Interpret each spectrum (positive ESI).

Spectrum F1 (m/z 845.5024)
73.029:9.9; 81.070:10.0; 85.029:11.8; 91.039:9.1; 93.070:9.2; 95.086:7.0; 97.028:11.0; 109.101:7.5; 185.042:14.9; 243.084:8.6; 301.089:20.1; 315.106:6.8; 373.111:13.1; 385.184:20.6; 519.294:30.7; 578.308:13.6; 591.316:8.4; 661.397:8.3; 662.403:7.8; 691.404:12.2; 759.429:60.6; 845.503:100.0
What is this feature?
Fragments with one fitting formula: 109.101 C8H13+, 97.028 C5H5O2+, 95.086 C7H11+, 93.070 C7H9+, 91.039 C3H7O3+, 85.029 C4H5O2+, 81.070 C6H9+, 73.029 C3H5O2+. Formula: undetermined. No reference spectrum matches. RT = 832 s

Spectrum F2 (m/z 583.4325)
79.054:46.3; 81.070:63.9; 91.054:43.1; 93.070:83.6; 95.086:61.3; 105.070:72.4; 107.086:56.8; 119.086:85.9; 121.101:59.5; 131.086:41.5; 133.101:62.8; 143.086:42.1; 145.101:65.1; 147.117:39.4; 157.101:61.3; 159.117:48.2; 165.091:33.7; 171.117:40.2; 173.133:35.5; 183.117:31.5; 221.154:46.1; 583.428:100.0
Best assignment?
Fragments with one fitting formula: 173.133 C13H17+, 171.117 C13H15+, 159.117 C12H15+, 157.101 C12H13+, 147.117 C11H15+, 145.101 C11H13+, 143.086 C11H11+, 133.101 C10H13+, 131.086 C10H11+, 121.101 C9H13+, 119.086 C9H11+, 107.086 C8H11+, 105.070 C8H9+, 95.086 C7H11+, 93.070 C7H9+, 91.054 C7H7+, 81.070 C6H9+, 79.054 C6H7+. Commonly read as 91.054 (benzyl or tropylium), though other structures fit. Formula: undetermined. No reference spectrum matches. RT = 840 s

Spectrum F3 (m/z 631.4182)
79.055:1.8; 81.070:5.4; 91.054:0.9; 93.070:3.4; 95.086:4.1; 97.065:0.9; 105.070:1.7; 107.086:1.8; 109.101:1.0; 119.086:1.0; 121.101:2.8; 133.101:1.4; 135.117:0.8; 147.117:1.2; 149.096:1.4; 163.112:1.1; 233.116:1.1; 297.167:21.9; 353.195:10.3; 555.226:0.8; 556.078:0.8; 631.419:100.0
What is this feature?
Ion formula probably C35H60NaO8+. Estimated probability 0.55. RT = 849 s.
Fragment ions: 79.055: C6H7+; 81.070: C6H9+; 91.054: C7H7+; 93.070: C7H9+; 95.086: C7H11+; 105.070: C8H9+; 107.086: C8H11+; 109.101: C8H13+; 119.086: C9H11+; 121.101: C9H13+; 133.101: C10H13+; 147.117: C11H15+; 149.096: C10H13O+; 163.112: C11H15O+; 233.116: C12H18NaO3+; 297.167: C14H26NaO5+; 631.419: C35H60NaO8+ precursor

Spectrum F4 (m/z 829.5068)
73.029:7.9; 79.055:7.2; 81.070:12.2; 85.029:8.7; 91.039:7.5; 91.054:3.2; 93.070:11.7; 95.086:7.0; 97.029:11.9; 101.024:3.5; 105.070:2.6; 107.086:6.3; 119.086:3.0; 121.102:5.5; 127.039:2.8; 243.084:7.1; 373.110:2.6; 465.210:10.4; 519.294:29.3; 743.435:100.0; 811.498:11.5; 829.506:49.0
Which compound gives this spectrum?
Neutral losses: H2O to 811.498. Fragments with one fitting formula: 121.102 C9H13+, 107.086 C8H11+, 97.029 C5H5O2+, 95.086 C7H11+, 93.070 C7H9+, 91.039 C3H7O3+, 85.029 C4H5O2+, 81.070 C6H9+, 79.055 C6H7+, 73.029 C3H5O2+. Formula: undetermined. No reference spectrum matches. RT = 858 s

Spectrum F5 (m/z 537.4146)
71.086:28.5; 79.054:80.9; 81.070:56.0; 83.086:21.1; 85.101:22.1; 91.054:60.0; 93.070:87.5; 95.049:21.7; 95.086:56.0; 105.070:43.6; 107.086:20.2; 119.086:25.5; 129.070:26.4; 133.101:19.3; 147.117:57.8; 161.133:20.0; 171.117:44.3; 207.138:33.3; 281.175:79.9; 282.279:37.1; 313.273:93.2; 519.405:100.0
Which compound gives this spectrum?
Ion formula probably C32H57O6+. Estimated probability 0.78. RT = 859 s.
Fragment ions: 71.086: C5H11+; 79.054: C6H7+; 81.070: C6H9+; 83.086: C6H11+; 85.101: C6H13+; 91.054: C7H7+; 93.070: C7H9+; 95.049: C6H7O+; 95.086: C7H11+; 105.070: C8H9+; 107.086: C8H11+; 119.086: C9H11+; 129.070: C10H9+; 133.101: C10H13+; 147.117: C11H15+; 161.133: C12H17+; 171.117: C13H15+; 207.138: C13H19O2+; 281.175: C16H25O4+; 313.273: C19H37O3+; 519.405: C32H55O5+

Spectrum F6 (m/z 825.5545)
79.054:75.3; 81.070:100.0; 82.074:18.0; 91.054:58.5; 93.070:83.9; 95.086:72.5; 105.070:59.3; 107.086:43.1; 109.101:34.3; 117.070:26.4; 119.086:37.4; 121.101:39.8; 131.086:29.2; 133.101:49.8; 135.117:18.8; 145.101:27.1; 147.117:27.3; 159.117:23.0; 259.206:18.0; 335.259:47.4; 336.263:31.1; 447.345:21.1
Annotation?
Fragments with one fitting formula: 159.117 C12H15+, 147.117 C11H15+, 145.101 C11H13+, 135.117 C10H15+, 133.101 C10H13+, 131.086 C10H11+, 121.101 C9H13+, 119.086 C9H11+, 117.070 C9H9+, 109.101 C8H13+, 107.086 C8H11+, 105.070 C8H9+, 95.086 C7H11+, 93.070 C7H9+, 91.054 C7H7+, 81.070 C6H9+, 79.054 C6H7+. Commonly read as 91.054 (benzyl or tropylium), though other structures fit. Formula: undetermined. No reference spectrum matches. RT = 860 s

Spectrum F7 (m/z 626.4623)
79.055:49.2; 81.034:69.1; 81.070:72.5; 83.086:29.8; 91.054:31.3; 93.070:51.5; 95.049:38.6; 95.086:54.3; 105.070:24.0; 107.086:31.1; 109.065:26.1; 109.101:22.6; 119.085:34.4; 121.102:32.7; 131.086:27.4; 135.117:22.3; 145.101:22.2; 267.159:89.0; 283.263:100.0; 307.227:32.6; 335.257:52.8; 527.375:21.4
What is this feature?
Ranked ion formulas (unconfirmed): C35H64NO8+, score 0.80. If C35H64NO8+: fragments: 527.375 C33H51O5+, 335.257 C21H35O3+, 307.227 C19H31O3+, 283.263 C18H35O2+, 267.159 C15H23O4+, 145.101 C11H13+, 135.117 C10H15+, 131.086 C10H11+, 121.102 C9H13+, 119.085 C9H11+, 109.101 C8H13+, 109.065 C7H9O+, 107.086 C8H11+, 105.070 C8H9+, 95.086 C7H11+, 95.049 C6H7O+, 93.070 C7H9+, 91.054 C7H7+, 83.086 C6H11+, 81.070 C6H9+, 81.034 C5H5O+, 79.055 C6H7+. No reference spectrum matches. RT = 865 s

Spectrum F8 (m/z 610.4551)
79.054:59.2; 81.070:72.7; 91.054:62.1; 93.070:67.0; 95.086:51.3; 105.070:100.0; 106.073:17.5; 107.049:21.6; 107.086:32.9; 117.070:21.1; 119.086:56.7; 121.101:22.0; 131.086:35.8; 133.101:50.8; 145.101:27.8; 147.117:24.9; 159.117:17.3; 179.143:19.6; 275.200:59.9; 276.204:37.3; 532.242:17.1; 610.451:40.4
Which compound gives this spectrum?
Ion formula probably C39H61O5+. RT = 870 s

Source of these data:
Species: Solanum lycopersicum
Acquired on: Q Exactive
Preparation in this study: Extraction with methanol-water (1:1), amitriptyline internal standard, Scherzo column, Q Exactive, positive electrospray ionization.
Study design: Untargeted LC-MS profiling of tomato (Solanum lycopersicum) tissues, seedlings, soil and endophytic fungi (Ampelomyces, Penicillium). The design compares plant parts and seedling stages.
Material: Seedling
Method: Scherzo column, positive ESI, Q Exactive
Extract: methanol-water (1:1)
Time: 2 days post planting
Title: Tomato Endophyte Positive Mode
Keywords: Tomato, Endophyte
